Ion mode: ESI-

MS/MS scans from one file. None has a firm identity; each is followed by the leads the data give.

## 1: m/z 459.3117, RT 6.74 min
323.2227:77[C19H31O4-] 324.2260:18 459.3117:100[C28H43O5- precursor]
Identity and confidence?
Ion formula probably C28H43O5-. Confidence 0.52.

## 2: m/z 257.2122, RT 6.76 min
209.1915:6[C14H25O- (CH4O2 lost)] 211.2070:57[C14H27O- (CH2O2 lost)] 257.2126:100[C15H29O3- precursor]
Best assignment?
The ion is C15H29O3-. Confidence 1.00.

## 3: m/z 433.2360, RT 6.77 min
78.9590:20[O3P-] 152.9959:100[C3H6O5P-] 433.2340:59[C21H38O7P- precursor]
What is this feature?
A weak lead: LPA 18:2, C21H39O7P, [M-H]-. Confidence 0.85.

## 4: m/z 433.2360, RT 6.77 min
78.9590:20[O3P-] 152.9960:100[C3H6O5P-] 433.2343:55[C21H38O7P- precursor]
Identity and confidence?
A weak lead: LPA 18:2, C21H39O7P, [M-H]-. Confidence 0.85.

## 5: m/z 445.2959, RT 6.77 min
257.2122:92[C15H29O3-] 258.2154:15 445.2959:100[C27H41O5- precursor]
Which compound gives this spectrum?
C27H41O5-; most likely C27H42O5 as [M-H]-. No structure assigned. This scan alone may not settle the call. Confidence 0.92.
Structure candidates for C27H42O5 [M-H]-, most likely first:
  CC(C)CCCC(C)C1CCC2C(C(=O)O)C(C3(C)CCC(=O)C=C3C(=O)O)CCC12C, p=0.28
  other, p=0.72

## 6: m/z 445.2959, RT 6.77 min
109.0659:25[C7H9O-] 375.2543:46[C23H35O4- (C4H6O lost)] 445.2953:100[C27H41O5- precursor]
Best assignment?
C27H41O5-; most likely C27H42O5 as [M-H]-. No structure assigned. This scan alone may not settle the call. Confidence 0.92.
Structure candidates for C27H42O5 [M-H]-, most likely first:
  CC(C)CCCC(C)C1CCC2C(C(=O)O)C(C3(C)CCC(=O)C=C3C(=O)O)CCC12C, p=0.28
  other, p=0.72

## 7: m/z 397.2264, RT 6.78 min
79.9572:15 95.9522:3 96.9601:100[HO4S-] 122.9757:6[C2H3O4S-] 397.2266:80[C18H37O7S- precursor]
Annotation?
[M-H]- of C18H38O7S; a weak lead is 2-[2-(2-dodecoxyethoxy)ethoxy]ethyl hydrogen sulfate, CCCCCCCCCCCCOCCOCCOCCOS(=O)(=O)O or something close to it. Confidence 0.59.
Structure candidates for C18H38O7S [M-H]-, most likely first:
  2-[2-(2-dodecoxyethoxy)ethoxy]ethyl hydrogen sulfate, CCCCCCCCCCCCOCCOCCOCCOS(=O)(=O)O, p=0.59
  other, p=0.41

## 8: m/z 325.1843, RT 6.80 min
152.9960:3 183.0120:4[C8H7O3S-] 325.1845:100[C18H29O3S- precursor]
Identity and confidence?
[M-H]- of C18H30O3S; a weak lead is Dodecylbenzenesulfonic acid, CCCCCCCCCCCCc1ccc(S(=O)(=O)O)cc1 or something close to it. Likely class: Benzene and substituted derivatives. This scan alone may not settle the call. Confidence 0.58.
Structure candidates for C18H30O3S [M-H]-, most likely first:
  Dodecylbenzenesulfonic acid, CCCCCCCCCCCCc1ccc(S(=O)(=O)O)cc1, p=0.43
  4-dodecan-3-ylbenzenesulfonic acid, CCCCCCCCCC(CC)c1ccc(S(=O)(=O)O)cc1, p=0.07
  2-dodecylbenzenesulfonic acid, CCCCCCCCCCCCc1ccccc1S(=O)(=O)O, p=0.05
  other, p=0.45
